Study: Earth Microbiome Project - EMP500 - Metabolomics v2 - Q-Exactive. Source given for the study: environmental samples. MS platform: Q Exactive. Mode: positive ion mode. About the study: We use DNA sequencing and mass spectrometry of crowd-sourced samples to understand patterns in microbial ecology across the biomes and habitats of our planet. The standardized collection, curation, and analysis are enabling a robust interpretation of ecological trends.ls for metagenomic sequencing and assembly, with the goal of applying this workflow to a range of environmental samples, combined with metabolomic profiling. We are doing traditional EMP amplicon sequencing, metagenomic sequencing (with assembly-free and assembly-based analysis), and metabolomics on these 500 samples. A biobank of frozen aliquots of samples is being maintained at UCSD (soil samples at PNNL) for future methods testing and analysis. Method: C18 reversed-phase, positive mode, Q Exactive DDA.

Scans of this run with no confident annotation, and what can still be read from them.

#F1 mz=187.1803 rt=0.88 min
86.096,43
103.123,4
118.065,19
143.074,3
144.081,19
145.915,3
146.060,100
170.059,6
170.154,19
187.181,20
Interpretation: C10H23N2O+; most likely C10H22N2O as [M+H]+. No structure assigned. Some main peaks are unassigned, so the spectrum may be mixed.

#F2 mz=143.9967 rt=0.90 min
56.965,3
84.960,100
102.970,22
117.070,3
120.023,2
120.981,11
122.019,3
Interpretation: Likely inorganic or metal-containing ion. (p = 0.80)

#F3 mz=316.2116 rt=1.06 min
70.065,3
84.081,4 = C5H10N+
85.065,10 = C5H9O+
89.037,3
102.092,6 = C5H12NO+
115.039,7 = C5H7O3+
123.117,4
140.970,3
144.066,5 = C6H10NO3+
159.065,25 = C7H11O4+
176.092,21 = C7H14NO4+
200.232,4
216.123,100 = C10H18NO4+
228.160,4
316.212,93 = C16H30NO5+ (precursor)
Interpretation: [M+H]+ of C16H29NO5; best candidate, uncertain: COC(=O)CCC(=O)OCCN1C(C)(C)CC(O)CC1(C)C. (p = 0.65).
Structure candidates for C16H29NO5 [M+H]+, most likely first: COC(=O)CCC(=O)OCCN1C(C)(C)CC(O)CC1(C)C: 0.65; C=C(CC(=O)OC)OOCCN1C(C)(C)CC(O)CC1(C)C: 0.06; COC(=O)CCC(=O)OCCN1C(C)(C)CCC(O)C1(C)C: 0.03; not listed: 0.26

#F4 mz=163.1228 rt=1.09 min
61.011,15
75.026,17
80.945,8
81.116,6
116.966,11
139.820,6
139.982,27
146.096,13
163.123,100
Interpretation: Tentative composition C10H15N2+. A better scan would help confirm this.

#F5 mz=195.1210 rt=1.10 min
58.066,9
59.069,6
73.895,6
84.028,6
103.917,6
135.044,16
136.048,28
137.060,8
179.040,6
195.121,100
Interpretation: Tentative composition C11H16NO2+. The selected precursor is its M+1 isotope peak.

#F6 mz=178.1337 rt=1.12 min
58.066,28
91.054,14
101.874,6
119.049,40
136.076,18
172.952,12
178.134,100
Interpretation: Tentative composition C10H16N3+. A better scan would help confirm this.

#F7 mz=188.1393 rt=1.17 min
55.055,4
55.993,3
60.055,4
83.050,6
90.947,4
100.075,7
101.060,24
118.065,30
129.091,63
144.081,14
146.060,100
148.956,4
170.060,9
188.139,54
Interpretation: Composition C8H18N3O2+; not identified further. A better scan would help confirm this.

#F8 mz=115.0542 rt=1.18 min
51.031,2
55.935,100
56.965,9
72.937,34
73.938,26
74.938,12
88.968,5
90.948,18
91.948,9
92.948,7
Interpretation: Likely inorganic or metal-containing ion. (p = 0.80)
